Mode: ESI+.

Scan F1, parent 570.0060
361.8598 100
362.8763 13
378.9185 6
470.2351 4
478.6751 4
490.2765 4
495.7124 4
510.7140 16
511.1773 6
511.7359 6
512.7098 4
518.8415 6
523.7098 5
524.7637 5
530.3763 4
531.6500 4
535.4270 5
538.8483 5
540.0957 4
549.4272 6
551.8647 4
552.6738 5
Likely inorganic or metal-containing ion. Retention time: 1114 s.

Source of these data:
Organism or sample type: Fungi
Mass spectrometer: amaZon X
Preparation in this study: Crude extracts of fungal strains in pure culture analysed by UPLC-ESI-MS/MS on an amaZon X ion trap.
Material: crude extract of pure fungal culture
Setting: root endosphere isolate
Method: UPLC-ESI-MS/MS, amaZon X
Study: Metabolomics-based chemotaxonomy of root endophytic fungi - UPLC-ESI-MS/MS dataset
Keywords: Endophytes, Fungi
